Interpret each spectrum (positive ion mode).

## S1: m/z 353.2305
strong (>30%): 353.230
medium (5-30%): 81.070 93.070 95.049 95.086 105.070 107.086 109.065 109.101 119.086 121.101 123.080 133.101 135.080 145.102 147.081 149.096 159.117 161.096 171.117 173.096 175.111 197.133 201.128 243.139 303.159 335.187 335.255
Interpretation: Fragments with one fitting formula: 171.117 C13H15+, 159.117 C12H15+, 149.096 C10H13O+, 145.102 C11H13+, 135.080 C9H11O+, 133.101 C10H13+, 123.080 C8H11O+, 121.101 C9H13+, 119.086 C9H11+, 109.101 C8H13+, 109.065 C7H9O+, 107.086 C8H11+, 105.070 C8H9+, 95.086 C7H11+, 95.049 C6H7O+, 93.070 C7H9+, 81.070 C6H9+. Formula: undetermined. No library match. RT = 545 s

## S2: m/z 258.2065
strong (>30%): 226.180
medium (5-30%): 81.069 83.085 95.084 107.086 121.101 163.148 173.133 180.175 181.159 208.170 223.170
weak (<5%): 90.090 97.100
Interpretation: Formula: undetermined. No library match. RT = 546 s

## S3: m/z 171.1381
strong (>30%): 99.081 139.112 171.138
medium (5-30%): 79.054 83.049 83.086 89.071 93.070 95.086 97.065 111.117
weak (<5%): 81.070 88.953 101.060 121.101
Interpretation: Fragments with one fitting formula: 139.112 C9H15O+, 111.117 C8H15+, 101.060 C5H9O2+, 99.081 C6H11O+, 97.065 C6H9O+, 95.086 C7H11+, 83.086 C6H11+, 83.049 C5H7O+, 81.070 C6H9+. Formula: undetermined. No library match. RT = 546 s

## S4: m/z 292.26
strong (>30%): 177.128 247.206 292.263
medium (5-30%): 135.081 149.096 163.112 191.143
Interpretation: Formula: undetermined. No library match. RT = 548 s

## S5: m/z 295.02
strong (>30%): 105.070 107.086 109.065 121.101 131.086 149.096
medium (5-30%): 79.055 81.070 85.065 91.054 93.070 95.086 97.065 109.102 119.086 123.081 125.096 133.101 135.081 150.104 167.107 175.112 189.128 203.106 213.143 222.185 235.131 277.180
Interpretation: Fragments with one fitting formula: 109.065 C7H9O+, 97.065 C6H9O+, 93.070 C7H9+, 91.054 C7H7+, 85.065 C5H9O+, 81.070 C6H9+, 79.055 C6H7+. Often a marker: 91.054 (benzyl or tropylium); isomers are possible. Formula: undetermined. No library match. RT = 549 s

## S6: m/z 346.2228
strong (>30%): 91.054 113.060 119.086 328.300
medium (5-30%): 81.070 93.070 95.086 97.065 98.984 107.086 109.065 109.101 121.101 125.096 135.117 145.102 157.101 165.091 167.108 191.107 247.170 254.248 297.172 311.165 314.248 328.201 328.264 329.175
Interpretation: Fragments with one fitting formula: 145.102 C11H13+, 135.117 C10H15+, 125.096 C8H13O+, 121.101 C9H13+, 119.086 C9H11+, 113.060 C6H9O2+, 109.101 C8H13+, 109.065 C7H9O+, 107.086 C8H11+, 97.065 C6H9O+, 95.086 C7H11+, 93.070 C7H9+, 91.054 C7H7+, 81.070 C6H9+. Often a marker: 91.054 (benzyl or tropylium); isomers are possible. Formula: undetermined. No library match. RT = 557 s

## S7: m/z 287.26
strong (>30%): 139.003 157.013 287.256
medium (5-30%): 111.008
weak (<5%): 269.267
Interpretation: Formula: undetermined. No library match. RT = 558 s

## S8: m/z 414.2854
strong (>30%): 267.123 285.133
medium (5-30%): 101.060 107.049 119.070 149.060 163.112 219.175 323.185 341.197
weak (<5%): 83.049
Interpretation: Fragments with one fitting formula: 163.112 C11H15O+, 119.070 C5H11O3+, 107.049 C7H7O+, 101.060 C5H9O2+. Formula: undetermined. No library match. RT = 560 s

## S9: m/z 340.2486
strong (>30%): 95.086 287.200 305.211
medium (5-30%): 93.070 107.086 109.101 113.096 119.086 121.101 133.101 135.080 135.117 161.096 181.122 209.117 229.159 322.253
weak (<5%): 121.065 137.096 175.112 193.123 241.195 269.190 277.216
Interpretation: Fragments with one fitting formula: 135.117 C10H15+, 135.080 C9H11O+, 133.101 C10H13+, 121.101 C9H13+, 119.086 C9H11+, 113.096 C7H13O+, 109.101 C8H13+, 107.086 C8H11+, 95.086 C7H11+, 93.070 C7H9+. Formula: undetermined. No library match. RT = 564 s

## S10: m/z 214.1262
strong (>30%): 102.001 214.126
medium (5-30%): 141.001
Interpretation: Formula: undetermined. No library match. RT = 565 s

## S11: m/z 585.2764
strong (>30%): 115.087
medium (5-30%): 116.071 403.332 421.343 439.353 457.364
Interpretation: Fragments with one fitting formula: 116.071 C5H10NO2+, 115.087 C5H11N2O+. Formula: undetermined. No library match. RT = 568 s

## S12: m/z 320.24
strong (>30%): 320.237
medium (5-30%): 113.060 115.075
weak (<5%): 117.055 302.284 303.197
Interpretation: Fragments with one fitting formula: 117.055 C5H9O3+, 115.075 C6H11O2+, 113.060 C6H9O2+. Formula: undetermined. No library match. RT = 569 s

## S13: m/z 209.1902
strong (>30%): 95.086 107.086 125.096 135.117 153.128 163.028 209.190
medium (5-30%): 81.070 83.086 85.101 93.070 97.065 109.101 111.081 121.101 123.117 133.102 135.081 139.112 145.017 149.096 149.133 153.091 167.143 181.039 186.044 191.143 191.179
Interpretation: Fragments with one fitting formula: 167.143 C11H19O+, 153.128 C10H17O+, 149.133 C11H17+, 139.112 C9H15O+, 135.117 C10H15+, 125.096 C8H13O+, 123.117 C9H15+, 121.101 C9H13+, 111.081 C7H11O+, 109.101 C8H13+, 107.086 C8H11+, 97.065 C6H9O+, 95.086 C7H11+, 93.070 C7H9+, 85.101 C6H13+, 83.086 C6H11+, 81.070 C6H9+. Formula: undetermined. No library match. RT = 569 s

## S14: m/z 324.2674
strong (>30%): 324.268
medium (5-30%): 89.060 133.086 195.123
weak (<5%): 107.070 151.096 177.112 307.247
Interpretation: Fragments with one fitting formula: 107.070 C4H11O3+, 89.060 C4H9O2+. Often a marker: 89.060 (polyethylene glycol unit); isomers are possible. Formula: undetermined. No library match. RT = 571 s

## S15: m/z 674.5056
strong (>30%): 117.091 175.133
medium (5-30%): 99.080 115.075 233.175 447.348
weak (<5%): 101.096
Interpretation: Fragments with one fitting formula: 117.091 C6H13O2+, 115.075 C6H11O2+, 99.080 C6H11O+. Formula: undetermined. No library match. RT = 574 s

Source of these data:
Source given for the study: environmental samples
Instrument: Q Exactive
Sample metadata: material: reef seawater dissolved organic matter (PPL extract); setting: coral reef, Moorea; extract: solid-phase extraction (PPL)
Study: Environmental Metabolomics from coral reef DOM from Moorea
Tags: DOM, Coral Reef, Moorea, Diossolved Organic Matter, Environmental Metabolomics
